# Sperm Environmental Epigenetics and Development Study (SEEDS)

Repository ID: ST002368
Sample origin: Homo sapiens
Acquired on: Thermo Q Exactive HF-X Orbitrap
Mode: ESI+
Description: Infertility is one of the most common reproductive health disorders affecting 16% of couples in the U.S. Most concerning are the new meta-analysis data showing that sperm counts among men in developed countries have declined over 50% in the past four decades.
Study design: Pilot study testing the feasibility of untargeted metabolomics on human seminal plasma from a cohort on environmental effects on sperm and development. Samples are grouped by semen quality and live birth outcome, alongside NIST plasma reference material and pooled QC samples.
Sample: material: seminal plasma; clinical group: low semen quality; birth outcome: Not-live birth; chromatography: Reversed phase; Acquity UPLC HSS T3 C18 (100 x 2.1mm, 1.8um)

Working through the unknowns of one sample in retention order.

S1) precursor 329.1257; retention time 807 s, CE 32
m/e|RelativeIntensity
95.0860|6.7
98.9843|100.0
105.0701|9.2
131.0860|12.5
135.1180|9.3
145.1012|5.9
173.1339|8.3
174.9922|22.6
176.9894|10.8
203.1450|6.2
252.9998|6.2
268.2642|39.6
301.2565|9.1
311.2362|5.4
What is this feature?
By mass alone: 145.1012 C11H13+, 131.0860 C10H11+, 105.0701 C8H9+, 95.0860 C7H11+. The spectrum may be mixed.

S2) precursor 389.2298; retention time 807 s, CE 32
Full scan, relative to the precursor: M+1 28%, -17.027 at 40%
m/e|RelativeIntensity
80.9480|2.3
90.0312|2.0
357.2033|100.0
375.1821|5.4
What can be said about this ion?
Best ion formula, uncertain: C21H34NaO5+.
Peak formulas, by exact mass: 357.2033 C20H30NaO4+ (loss of CH4O)

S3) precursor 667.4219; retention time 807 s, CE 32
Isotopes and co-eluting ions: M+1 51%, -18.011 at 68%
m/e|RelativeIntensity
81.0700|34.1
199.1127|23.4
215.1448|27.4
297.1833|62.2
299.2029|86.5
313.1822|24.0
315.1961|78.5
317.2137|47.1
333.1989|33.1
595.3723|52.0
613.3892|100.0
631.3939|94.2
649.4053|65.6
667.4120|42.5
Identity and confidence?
Best ion formula, uncertain: C40H59O8+. A better scan would help confirm this.

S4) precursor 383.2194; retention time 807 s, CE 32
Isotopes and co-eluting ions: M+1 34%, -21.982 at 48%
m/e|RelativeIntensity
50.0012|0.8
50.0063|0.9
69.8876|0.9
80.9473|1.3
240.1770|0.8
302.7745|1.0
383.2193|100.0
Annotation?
Best ion formula, uncertain: C22H32NaO4+. A better scan would help confirm this.

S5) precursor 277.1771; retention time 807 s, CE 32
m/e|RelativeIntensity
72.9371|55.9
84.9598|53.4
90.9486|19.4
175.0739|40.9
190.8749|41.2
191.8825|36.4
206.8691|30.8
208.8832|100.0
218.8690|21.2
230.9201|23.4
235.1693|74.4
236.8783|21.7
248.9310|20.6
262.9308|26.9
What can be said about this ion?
No annotation. The spectrum may be mixed.

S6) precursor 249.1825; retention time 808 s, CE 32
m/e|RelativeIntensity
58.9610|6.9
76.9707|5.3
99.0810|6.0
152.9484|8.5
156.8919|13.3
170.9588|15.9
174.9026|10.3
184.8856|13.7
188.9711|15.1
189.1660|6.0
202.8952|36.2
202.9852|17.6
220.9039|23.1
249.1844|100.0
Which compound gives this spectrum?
Reads as inorganic or metal-containing ion. The spectrum may be mixed.

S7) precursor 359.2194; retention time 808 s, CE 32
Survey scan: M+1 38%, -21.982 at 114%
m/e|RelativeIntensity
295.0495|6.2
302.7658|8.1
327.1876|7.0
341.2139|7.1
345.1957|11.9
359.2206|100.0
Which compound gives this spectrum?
Best ion formula, uncertain: C20H32NaO4+. A better scan would help confirm this.

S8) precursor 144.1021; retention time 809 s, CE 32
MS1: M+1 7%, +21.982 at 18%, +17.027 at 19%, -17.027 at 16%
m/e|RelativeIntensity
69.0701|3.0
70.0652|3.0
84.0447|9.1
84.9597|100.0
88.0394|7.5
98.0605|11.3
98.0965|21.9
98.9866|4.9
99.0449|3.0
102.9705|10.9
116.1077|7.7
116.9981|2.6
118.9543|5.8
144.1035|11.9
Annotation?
The ion is C7H14NO2+. Some main peaks are unassigned, so the spectrum may be mixed.

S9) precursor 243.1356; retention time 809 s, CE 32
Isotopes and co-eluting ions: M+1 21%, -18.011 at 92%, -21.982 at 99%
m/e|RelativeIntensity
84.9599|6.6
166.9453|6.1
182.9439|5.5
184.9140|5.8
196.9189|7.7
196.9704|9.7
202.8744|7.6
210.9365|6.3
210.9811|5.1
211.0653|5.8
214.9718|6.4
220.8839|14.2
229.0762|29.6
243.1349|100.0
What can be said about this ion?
Not annotated.

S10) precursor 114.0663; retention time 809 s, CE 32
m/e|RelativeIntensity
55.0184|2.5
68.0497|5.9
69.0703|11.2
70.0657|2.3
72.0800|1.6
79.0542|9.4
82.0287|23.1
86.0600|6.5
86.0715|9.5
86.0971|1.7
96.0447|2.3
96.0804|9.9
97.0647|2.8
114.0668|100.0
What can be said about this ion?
The ion is C4H8N3O+. The spectrum may be mixed.

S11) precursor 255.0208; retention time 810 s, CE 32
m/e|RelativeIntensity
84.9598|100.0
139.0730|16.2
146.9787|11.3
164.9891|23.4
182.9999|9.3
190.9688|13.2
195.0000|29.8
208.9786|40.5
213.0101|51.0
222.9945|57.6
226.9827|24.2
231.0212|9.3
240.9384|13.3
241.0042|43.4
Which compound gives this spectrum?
Probably not a sample metabolite as such: calcium adduct ion, CaC6H15O6S+.

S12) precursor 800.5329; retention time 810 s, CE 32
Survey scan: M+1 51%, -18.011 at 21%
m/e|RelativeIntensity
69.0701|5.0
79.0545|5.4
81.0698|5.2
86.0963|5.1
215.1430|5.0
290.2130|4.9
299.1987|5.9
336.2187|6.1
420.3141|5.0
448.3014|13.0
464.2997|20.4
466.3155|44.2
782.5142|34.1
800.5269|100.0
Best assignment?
By mass alone: 86.0963 C5H12N+, 81.0698 C6H9+, 79.0545 C6H7+, 69.0701 C5H9+.

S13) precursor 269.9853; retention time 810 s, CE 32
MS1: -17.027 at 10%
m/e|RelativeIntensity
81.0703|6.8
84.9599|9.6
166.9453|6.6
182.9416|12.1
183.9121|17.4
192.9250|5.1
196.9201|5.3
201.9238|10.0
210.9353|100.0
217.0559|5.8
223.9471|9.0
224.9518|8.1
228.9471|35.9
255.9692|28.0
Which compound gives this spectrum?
Reads as inorganic or metal-containing ion.

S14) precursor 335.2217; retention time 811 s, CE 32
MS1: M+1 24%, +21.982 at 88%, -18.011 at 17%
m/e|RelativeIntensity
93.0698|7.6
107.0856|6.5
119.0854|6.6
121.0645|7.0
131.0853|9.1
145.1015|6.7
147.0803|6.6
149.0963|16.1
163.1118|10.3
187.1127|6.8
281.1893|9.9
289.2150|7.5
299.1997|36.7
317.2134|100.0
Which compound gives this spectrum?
Neutral losses: 2 H2O to 299.1997. By mass alone: 163.1118 C11H15O+, 149.0963 C10H13O+, 145.1015 C11H13+, 131.0853 C10H11+, 121.0645 C8H9O+, 119.0854 C9H11+, 107.0856 C8H11+, 93.0698 C7H9+.

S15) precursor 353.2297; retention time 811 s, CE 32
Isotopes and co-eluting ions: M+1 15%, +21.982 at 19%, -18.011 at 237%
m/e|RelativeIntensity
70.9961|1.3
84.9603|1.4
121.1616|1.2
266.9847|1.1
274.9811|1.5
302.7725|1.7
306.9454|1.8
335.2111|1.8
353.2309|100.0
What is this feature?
Best ion formula, uncertain: C18H34NaO5+. A better scan would help confirm this.

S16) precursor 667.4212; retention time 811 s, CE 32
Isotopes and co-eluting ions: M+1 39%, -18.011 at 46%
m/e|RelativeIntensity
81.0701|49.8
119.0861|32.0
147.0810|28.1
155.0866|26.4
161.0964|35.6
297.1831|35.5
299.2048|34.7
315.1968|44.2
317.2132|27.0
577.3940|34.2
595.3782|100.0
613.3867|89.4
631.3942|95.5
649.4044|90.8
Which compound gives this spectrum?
Best ion formula, uncertain: C40H59O8+.

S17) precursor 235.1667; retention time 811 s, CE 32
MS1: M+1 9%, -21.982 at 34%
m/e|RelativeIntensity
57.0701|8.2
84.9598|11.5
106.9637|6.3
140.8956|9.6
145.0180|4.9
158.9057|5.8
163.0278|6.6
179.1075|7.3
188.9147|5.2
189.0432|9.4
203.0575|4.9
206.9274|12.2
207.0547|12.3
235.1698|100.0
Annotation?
By mass alone: 57.0701 C4H9+.

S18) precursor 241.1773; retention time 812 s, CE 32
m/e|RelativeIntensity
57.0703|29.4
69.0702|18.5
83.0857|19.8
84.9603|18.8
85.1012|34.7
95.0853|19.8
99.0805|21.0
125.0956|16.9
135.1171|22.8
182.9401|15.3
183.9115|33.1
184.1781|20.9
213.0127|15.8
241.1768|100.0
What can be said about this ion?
By mass alone: 85.1012 C6H13+, 57.0703 C4H9+. The spectrum may be mixed.

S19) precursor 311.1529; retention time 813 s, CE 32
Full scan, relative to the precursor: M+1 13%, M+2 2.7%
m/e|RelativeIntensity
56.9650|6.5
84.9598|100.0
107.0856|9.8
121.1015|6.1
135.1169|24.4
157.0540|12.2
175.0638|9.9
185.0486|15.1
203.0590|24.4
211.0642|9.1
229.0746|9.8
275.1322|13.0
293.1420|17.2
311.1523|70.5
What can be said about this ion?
Neutral losses: H2O to 293.1420, 2 H2O to 275.1322. By mass alone: 135.1169 C10H15+, 121.1015 C9H13+, 107.0856 C8H11+.

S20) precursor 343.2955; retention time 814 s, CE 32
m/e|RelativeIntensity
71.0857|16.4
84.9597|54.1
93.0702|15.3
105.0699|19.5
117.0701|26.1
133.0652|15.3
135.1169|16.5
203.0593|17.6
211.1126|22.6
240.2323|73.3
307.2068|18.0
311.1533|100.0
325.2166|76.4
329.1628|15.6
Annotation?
The ion is C19H39N2O3+. A better scan would help confirm this. The spectrum may be mixed.

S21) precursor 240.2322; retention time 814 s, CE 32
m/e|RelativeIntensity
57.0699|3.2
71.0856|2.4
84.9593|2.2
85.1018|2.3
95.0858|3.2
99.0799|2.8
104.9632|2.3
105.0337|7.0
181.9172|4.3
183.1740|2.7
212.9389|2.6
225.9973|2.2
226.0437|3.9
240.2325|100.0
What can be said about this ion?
Best ion formula, uncertain: C15H30NO+. The spectrum may be mixed.

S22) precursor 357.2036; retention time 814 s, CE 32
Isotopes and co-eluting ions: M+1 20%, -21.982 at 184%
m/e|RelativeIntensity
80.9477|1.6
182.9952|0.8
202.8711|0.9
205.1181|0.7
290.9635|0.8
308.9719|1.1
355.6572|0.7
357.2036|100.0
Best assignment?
Best ion formula, uncertain: C20H30NaO4+. A better scan would help confirm this.

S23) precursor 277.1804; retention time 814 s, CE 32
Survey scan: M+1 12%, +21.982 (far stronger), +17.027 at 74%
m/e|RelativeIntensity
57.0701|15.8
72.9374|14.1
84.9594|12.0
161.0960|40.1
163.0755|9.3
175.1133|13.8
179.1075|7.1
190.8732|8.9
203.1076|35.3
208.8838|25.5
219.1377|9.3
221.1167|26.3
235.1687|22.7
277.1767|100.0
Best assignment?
Ranked ion formulas (unconfirmed): C17H25O3+ (score 0.74, explains 46%). If C17H25O3+: fragment formulas: 235.1687 C15H23O2+, 221.1167 C13H17O3+, 219.1377 C14H19O2+, 203.1076 C13H15O2+, 179.1075 C11H15O2+, 163.0755 C10H11O2+, 161.0960 C11H13O+, 57.0701 C4H9+.

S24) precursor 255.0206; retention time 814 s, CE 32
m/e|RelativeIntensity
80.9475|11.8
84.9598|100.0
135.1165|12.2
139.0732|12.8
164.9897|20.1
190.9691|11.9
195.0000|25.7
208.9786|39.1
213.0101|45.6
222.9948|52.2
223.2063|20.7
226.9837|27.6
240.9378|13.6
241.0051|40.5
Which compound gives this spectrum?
Probably not a sample metabolite as such: calcium adduct ion, CaC6H15O6S+. The spectrum may be mixed.

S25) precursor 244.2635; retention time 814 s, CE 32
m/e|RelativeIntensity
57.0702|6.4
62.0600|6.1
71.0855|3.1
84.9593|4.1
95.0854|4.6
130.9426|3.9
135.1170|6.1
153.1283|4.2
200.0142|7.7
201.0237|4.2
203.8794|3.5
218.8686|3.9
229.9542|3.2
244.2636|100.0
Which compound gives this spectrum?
The ion is C15H34NO+. A better scan would help confirm this. The spectrum may be mixed.

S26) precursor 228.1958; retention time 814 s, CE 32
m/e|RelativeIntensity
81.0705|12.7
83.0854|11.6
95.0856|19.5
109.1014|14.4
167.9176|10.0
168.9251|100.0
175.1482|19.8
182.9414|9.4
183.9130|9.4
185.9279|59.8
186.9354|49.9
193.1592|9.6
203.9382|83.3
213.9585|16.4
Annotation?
Best ion formula, uncertain: C13H26NO2+. The call may need more than this one scan. Some main peaks are unassigned, so the spectrum may be mixed. The spectrum may be mixed.

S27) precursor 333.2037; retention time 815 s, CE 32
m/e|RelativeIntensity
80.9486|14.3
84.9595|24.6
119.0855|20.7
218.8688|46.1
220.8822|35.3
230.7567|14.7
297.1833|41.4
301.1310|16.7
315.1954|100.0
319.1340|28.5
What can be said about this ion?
Neutral losses: 2 H2O to 297.1833. By mass alone: 119.0855 C9H11+. The spectrum may be mixed.

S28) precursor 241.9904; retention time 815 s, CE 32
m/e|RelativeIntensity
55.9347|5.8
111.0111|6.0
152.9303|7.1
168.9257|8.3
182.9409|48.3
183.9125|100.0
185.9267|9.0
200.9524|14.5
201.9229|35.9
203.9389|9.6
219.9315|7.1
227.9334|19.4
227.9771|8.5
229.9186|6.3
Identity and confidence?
Reads as inorganic or metal-containing ion. The spectrum may be mixed.

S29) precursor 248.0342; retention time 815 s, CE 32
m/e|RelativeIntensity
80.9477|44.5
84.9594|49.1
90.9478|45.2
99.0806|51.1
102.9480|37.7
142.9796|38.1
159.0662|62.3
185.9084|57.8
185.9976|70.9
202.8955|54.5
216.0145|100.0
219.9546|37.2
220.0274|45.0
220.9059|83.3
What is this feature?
Reads as inorganic or metal-containing ion.
